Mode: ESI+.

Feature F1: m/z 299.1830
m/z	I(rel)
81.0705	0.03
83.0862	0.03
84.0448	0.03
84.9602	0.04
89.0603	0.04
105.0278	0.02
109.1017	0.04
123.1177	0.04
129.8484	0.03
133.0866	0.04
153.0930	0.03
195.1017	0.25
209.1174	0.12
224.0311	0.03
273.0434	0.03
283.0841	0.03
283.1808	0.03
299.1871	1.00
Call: By mass alone: 133.0866 C6H13O3+, 109.1017 C8H13+, 89.0603 C4H9O2+, 84.0448 C4H6NO+, 83.0862 C6H11+, 81.0705 C6H9+. Elutes at 3.3 min.

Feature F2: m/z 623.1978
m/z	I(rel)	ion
85.0285	0.17	C4H5O2+
129.0545	0.04
301.0697	0.12	C16H13O6+
313.0698	0.70	C17H13O6+
314.0732	0.14
325.0703	0.09	C18H13O6+
327.0860	0.04	C18H15O6+
329.0650	0.69	C17H13O7+
330.0684	0.14
337.0699	0.05	C19H13O6+
339.0865	0.09	C19H15O6+
341.0652	0.12	C18H13O7+
343.0811	0.22	C18H15O7+
344.0844	0.05
353.0646	0.09	C19H13O7+
353.1024	0.35	C20H17O6+
354.1060	0.09
367.0438	0.08
367.0824	0.07	C20H15O7+
381.0968	0.53	C21H17O7+
382.1003	0.14
383.0709	0.04
391.0813	0.05
399.1071	0.04	C21H19O8+
409.0916	1.00
410.0951	0.27
423.1073	0.14
424.1107	0.05
427.1022	0.62	C22H19O9+
428.1052	0.17
441.1178	0.21	C23H21O9+
442.1212	0.06
445.1125	0.33	C22H21O10+
446.1165	0.09
459.1282	0.10	C23H23O10+
477.1386	0.09	C23H25O11+
Call: Likely formula C29H34O15 ([M+H]+, ion C29H35O15+). Class: Flavonoids. Confidence 0.93. Elutes at 3.3 min.

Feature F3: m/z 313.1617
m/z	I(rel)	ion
81.0705	0.01
84.9605	0.01
86.0972	0.01
123.1181	0.01
151.0403	0.01
177.0573	0.01
184.0751	0.01
192.9129	0.02
202.1086	0.01
209.1150	0.09	C10H18NaO3+
210.1203	0.01
217.0607	0.16
220.9073	0.01
232.9310	0.01
248.8999	0.04
250.9409	0.01
266.9148	0.03
281.1071	0.02
281.1354	0.29	C13H22NaO5+ (loss of CH4O)
282.1388	0.04
295.1556	0.01
313.1613	1.00	precursor
Call: Likely formula C14H26O6 ([M+Na]+, ion C14H26NaO6+). Confidence 0.72. Elutes at 3.2 min.

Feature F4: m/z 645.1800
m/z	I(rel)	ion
85.0292	0.04	C4H5O2+
287.0546	0.12	C15H11O6+
299.0596	0.04
313.0742	0.02
322.0492	0.03
323.0585	0.04	C9H16NaO11+
335.0517	0.18	C17H12NaO6+
336.0633	0.04
347.0525	0.15	C18H12NaO6+
348.0623	0.04
363.0472	0.17	C18H12NaO7+
364.0503	0.05
365.0632	0.07	C18H14NaO7+
375.0525	0.01
377.0684	0.03	C12H18NaO12+
393.0590	0.07	C19H14NaO8+
394.0706	0.02
395.0740	0.14
396.0846	0.03
397.0921	0.02
423.0754	0.04
431.0822	0.02
441.0563	0.04
449.0837	0.24	C22H18NaO9+
450.0868	0.08
467.0946	0.63	C22H20NaO10+
468.0979	0.19
469.1044	0.02
499.1301	0.04
500.1316	0.01
613.1534	0.36	C28H30NaO14+ (loss of CH4O)
614.1570	0.13
645.1790	1.00	precursor
Call: Tentative composition C29H34NaO15+. Confidence 0.51. Elutes at 3.3 min.

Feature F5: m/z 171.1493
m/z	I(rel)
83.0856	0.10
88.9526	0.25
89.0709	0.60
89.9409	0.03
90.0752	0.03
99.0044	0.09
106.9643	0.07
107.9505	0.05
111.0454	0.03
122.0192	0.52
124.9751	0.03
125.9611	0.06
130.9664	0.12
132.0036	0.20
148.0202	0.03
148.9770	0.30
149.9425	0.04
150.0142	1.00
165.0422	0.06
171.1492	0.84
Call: Tentative composition C9H19N2O+. The call may need more than this one scan. Much of the strong signal is not assigned to this ion. Elutes at 3.3 min.

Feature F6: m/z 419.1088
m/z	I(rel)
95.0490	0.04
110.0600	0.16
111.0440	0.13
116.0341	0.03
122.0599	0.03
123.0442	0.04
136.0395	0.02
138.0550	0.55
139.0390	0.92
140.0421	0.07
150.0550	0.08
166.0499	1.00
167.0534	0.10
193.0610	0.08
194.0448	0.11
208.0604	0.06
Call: Ranked ion formulas (unconfirmed): C19H19N2O9+ 0.53. If right, neutral C19H18N2O9, [M+H]+. Assuming C19H19N2O9+: assigned ions: 208.0604 C10H10NO4+, 194.0448 C9H8NO4+, 193.0610 C9H9N2O3+, 166.0499 C8H8NO3+, 150.0550 C8H8NO2+, 139.0390 C7H7O3+, 138.0550 C7H8NO2+, 123.0442 C7H7O2+, 111.0440 C6H7O2+, 110.0600 C6H8NO+. Elutes at 3.2 min.

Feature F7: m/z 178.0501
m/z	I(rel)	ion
91.0542	0.09	C7H7+ (loss of C2HNO3)
95.0491	0.08	C6H7O+ (loss of C3HNO2)
97.9913	0.02
119.0491	0.36	C8H7O+ (loss of CHNO2)
120.0524	0.03
122.0600	0.10	C7H8NO+ (loss of C2O2)
135.0314	0.08
141.0545	0.03
147.0440	1.00
148.0474	0.03
150.0549	0.96	C8H8NO2+ (loss of CO)
151.0585	0.11
178.0498	0.34	precursor
Call: Ion formula C9H8NO3+; adduct and structure open. Confidence 0.99. Elutes at 3.3 min.

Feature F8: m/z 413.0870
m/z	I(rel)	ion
85.0293	0.06	C4H5O2+
102.0924	0.10
235.1369	0.07
283.0595	0.41	C16H11O5+
284.0668	0.06
287.0551	0.29	C15H11O6+
297.0437	0.11
299.0540	0.68	C16H11O6+
300.0630	0.10	C16H12O6+•
311.0596	0.15
313.0385	0.30
313.0747	0.16
315.0487	0.27	C16H11O7+ (loss of C5H6O2)
325.0386	0.16
325.0756	0.17
327.0493	0.60	C17H11O7+ (loss of C4H6O2)
328.0540	0.12
329.0645	0.19	C17H13O7+ (loss of C4H4O2)
339.0551	0.25
339.0916	0.19
340.0583	0.07
343.0447	0.48	C17H11O8+ (loss of C4H6O)
344.0489	0.12
353.0326	0.08
353.0723	0.16
367.0815	0.22	C20H15O7+ (loss of CH2O2)
368.0902	0.08	C20H16O7+•
371.0392	0.30	C18H11O9+ (loss of C3H6)
372.0442	0.09
377.0722	0.06
379.0806	0.12
385.0914	0.16	C20H17O8+ (loss of CO)
395.0760	0.55	C21H15O8+ (loss of H2O)
396.0800	0.10
397.0941	0.14
413.0867	1.00	precursor
Call: Likely formula C21H16O9 ([M+H]+, ion C21H17O9+). This scan alone may not settle the call. Confidence 0.77. Elutes at 3.2 min.

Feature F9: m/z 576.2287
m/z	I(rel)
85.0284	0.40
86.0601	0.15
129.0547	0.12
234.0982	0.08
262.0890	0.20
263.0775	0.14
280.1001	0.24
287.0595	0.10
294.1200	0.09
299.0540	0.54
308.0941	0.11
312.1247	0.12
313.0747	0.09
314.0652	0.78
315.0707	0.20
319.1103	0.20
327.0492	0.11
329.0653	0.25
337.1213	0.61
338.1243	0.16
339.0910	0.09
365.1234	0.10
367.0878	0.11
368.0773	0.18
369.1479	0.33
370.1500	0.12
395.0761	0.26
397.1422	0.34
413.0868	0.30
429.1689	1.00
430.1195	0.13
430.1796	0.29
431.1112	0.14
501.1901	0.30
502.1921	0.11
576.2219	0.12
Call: By mass alone: 129.0547 C6H9O3+, 86.0601 C4H8NO+, 85.0284 C4H5O2+. Elutes at 3.3 min.

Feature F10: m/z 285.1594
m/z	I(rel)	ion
81.0706	0.01
84.9601	0.01
85.0767	0.01
91.0548	0.01
95.0861	0.01
109.1021	0.01
121.1020	0.02	C9H13+
123.1174	0.01
153.0195	0.03
173.0960	0.37	C12H13O+
174.0995	0.05
201.0768	0.01
201.0940	0.05
222.9024	0.01
240.1040	0.02
240.9139	0.04
241.0537	0.01
256.1232	0.04
257.0465	0.03
267.1527	0.01
268.1326	0.15	C17H18NO2+ (loss of NH3)
269.1400	0.04	C17H19NO2+•
270.1405	0.01
285.1591	1.00	precursor
Call: Tentative composition C17H21N2O2+. Confidence 0.51. Elutes at 3.3 min.

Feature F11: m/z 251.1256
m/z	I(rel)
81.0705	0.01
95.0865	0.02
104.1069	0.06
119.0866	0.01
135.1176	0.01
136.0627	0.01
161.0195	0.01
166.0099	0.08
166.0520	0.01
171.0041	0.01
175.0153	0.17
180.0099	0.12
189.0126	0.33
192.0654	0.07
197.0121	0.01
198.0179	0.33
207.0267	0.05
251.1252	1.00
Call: Ion formula C12H20NaO4+; adduct and structure open. This ion alone may not settle the call. Elutes at 3.3 min.

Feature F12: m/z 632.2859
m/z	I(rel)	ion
76.0218	0.14	C2H6NS+
81.0708	0.09	C6H9+
85.0288	0.05	C4H5O2+
95.0863	0.05	C7H11+
116.0179	0.08
125.0973	0.03
130.0517	0.06
144.0131	0.06	CH6NO7+
145.0629	0.06
162.0224	0.20	C5H8NO3S+
177.0356	0.09
179.0512	0.21	C8H9N3S+•
227.1303	0.04
231.0438	0.10
233.0625	0.10
240.1090	0.03
266.1249	0.08
289.1793	0.16	C18H25O3+
307.1948	0.06	C15H31O4S+
308.0958	0.07	C15H18NO4S+
311.1469	0.03
321.1575	0.16	C17H23NO5+•
346.1842	0.16
357.1479	0.15	C16H25N2O5S+
364.1948	0.26
365.1899	0.08
382.2120	0.10
449.2184	0.06
467.2208	0.27	C23H35N2O6S+
468.2315	0.10
485.1679	0.03
485.2314	1.00	C23H37N2O7S+
486.2343	0.31
487.2428	0.07	C26H35N2O7+
557.2649	0.06
589.3307	0.10
Call: Likely formula C28H45N3O11S ([M+H]+, ion C28H46N3O11S+). This scan alone may not settle the call. Confidence 0.79. Elutes at 3.3 min.

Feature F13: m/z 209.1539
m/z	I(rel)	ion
81.0707	0.03
84.9598	0.21
85.9632	0.03
86.9566	0.02
93.0701	0.03
95.0491	0.04
95.0856	0.04	C7H11+
102.9702	0.05
105.0709	0.03
107.0855	0.05	C8H11+
109.0648	1.00	C7H9O+
109.1012	0.15	C8H13+
110.0681	0.09
111.0816	0.02
121.1014	0.04
123.0804	0.11	C8H11O+ (loss of C5H10O)
131.0857	0.07	C10H11+ (loss of C3H10O2)
133.1010	0.03
135.0804	0.32	C9H11O+ (loss of C4H10O)
136.0838	0.04
143.9968	0.06
145.0022	0.03
145.1013	0.03
147.1188	0.02
149.0596	0.04
149.0964	0.03
153.0909	0.04
167.0535	0.04
168.0552	0.05
173.1324	0.09	C13H17+ (loss of 2 H2O)
191.1429	0.29	C13H19O+ (loss of H2O)
192.1047	0.04
192.1464	0.05
209.1535	0.09	precursor
Call: Likely formula C13H20O2 ([M+H]+, ion C13H21O2+). Confidence 0.84. Elutes at 3.2 min.

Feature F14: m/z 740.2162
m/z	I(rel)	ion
85.0291	0.03
86.0609	0.10	C4H8NO+
98.0607	0.04
107.0501	0.06
119.0500	0.03
123.0454	0.03
136.0773	0.09
147.0456	0.08
161.0220	0.04
165.0547	0.18	C9H9O3+
182.0830	0.03
192.1016	0.22	C11H14NO2+
204.1041	0.06
229.1461	0.03
238.1108	0.17
250.1073	1.00	C13H16NO4+
251.1142	0.15	C13H17NO4+•
287.0578	0.03
299.0543	0.31	C16H11O6+
300.0624	0.07
311.0589	0.06
313.0344	0.11	C16H9O7+
315.0489	0.27	C16H11O7+
327.0497	0.24	C17H11O7+
329.0647	0.22	C17H13O7+
330.0740	0.03
339.0912	0.06	C12H19O11+
353.0711	0.06	C12H17O12+
367.0841	0.04
395.0768	0.21	C21H15O8+
413.0865	0.32	C21H17O9+
414.0973	0.11	C24H16NO6+
441.0989	0.07	C26H17O7+
478.1133	0.15	C25H20NO9+
479.1235	0.04
532.1249	0.16	C28H22NO10+
Call: Likely formula C36H37NO16 ([M+H]+, ion C36H38NO16+). Confidence 0.77. Elutes at 3.2 min.

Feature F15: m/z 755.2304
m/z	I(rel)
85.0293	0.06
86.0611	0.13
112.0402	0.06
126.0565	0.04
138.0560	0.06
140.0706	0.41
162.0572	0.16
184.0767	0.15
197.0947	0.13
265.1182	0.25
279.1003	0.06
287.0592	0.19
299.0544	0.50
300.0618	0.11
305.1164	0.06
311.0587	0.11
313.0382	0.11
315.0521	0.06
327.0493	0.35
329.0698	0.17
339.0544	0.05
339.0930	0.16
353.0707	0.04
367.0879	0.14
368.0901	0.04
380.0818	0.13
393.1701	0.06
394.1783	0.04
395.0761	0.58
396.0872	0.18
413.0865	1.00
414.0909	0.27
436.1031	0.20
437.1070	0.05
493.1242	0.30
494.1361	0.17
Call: By mass alone: 140.0706 C7H10NO2+, 112.0402 C5H6NO2+. Elutes at 3.2 min.

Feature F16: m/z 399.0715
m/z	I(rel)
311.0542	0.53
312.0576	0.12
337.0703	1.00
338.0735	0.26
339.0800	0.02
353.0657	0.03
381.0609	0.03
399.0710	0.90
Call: Ranked ion formulas (unconfirmed): C18H15ClF3N2O3+ 0.49; C17H15F3N2O4P+ 0.47. Elutes at 3.2 min.

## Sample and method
Species: Zea mays
MS platform: Q-Exactive
Preparation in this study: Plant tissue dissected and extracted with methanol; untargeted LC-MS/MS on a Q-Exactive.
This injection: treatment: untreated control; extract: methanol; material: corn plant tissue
Title: Corn-Bacillus Interaction V
